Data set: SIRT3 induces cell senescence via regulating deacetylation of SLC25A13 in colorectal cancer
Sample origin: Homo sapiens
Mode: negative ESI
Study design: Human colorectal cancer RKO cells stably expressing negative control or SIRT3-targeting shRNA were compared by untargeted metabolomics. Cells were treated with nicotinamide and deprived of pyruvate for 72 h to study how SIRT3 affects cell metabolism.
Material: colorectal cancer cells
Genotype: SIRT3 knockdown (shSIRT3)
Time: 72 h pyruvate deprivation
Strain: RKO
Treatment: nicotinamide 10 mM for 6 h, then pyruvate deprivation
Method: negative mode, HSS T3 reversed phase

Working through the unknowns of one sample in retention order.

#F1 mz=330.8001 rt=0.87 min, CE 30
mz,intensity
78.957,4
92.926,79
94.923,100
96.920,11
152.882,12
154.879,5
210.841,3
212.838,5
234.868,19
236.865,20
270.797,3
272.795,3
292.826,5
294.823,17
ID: Reads as inorganic or metal-containing ion. Estimated probability 0.80.

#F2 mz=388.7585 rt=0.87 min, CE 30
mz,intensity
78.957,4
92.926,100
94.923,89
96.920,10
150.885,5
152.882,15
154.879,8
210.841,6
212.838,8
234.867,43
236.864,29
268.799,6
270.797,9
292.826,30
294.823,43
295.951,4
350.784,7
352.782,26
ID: Reads as inorganic or metal-containing ion. Estimated probability 0.80.

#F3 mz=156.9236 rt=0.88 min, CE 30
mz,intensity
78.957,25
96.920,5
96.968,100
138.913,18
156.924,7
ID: Reads as inorganic or metal-containing ion. Estimated probability 0.80.

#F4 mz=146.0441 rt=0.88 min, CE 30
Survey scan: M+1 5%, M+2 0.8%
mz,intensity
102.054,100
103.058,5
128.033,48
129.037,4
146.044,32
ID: Losses from the precursor: H2O to 128.033, CO2 to 102.054.

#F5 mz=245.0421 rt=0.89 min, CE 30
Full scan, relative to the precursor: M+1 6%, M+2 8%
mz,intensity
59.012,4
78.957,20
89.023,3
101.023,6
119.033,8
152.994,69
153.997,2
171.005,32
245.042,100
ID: Best ion formula, uncertain: C6H14O8P-. Another ion of the same compound would help confirm this. Estimated probability 0.66.
Peak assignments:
  152.994 = C3H6O5P- (loss of C3H8O3)
  171.005 = C3H8O6P- (loss of C3H6O2)
  245.042 = precursor

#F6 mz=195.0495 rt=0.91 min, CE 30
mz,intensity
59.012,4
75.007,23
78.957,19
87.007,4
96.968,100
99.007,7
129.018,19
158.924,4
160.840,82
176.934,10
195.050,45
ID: Tentatively Gluconic acid, O=C(O)C(O)C(O)C(O)C(O)CO or a related isomer (C6H12O7, [M-H]-). Some main peaks are unassigned, so the spectrum may be mixed. The spectrum may be mixed.

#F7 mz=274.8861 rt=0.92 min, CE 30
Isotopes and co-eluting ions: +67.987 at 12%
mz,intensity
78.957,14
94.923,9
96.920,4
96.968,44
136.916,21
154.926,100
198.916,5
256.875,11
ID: Reads as inorganic or metal-containing ion. Estimated probability 0.80.

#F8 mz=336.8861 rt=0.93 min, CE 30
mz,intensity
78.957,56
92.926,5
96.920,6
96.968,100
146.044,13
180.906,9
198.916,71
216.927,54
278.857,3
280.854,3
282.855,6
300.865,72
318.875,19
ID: Reads as inorganic or metal-containing ion. Estimated probability 0.80.

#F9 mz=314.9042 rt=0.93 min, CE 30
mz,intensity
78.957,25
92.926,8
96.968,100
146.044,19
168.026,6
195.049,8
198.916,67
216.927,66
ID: Reads as inorganic or metal-containing ion. Estimated probability 0.80.

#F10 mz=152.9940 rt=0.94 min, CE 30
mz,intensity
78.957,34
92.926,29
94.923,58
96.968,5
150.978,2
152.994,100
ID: Reads as inorganic or metal-containing ion. Estimated probability 0.80.

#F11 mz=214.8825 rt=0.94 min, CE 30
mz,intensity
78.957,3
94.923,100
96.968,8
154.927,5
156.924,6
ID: Reads as inorganic or metal-containing ion. Estimated probability 0.80. The spectrum may be mixed.

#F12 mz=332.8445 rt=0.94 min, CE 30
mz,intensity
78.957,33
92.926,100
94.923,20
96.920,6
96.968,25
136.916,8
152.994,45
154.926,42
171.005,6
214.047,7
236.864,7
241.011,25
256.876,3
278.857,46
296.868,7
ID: Reads as inorganic or metal-containing ion. Estimated probability 0.80.

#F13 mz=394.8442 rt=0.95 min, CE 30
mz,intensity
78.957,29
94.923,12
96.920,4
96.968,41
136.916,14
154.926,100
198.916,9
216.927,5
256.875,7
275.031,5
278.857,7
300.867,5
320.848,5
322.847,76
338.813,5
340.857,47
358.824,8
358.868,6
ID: Reads as inorganic or metal-containing ion. Estimated probability 0.80.

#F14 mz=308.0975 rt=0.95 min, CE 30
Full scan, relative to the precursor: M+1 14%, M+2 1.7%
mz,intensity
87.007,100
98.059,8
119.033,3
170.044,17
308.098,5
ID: Ion formula C11H18NO9-; adduct and structure open. A better scan would help confirm this. Some main peaks are unassigned, so the spectrum may be mixed.

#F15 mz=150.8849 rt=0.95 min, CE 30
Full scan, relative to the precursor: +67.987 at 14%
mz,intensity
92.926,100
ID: Reads as inorganic or metal-containing ion. A better scan would help confirm this. Estimated probability 0.76.
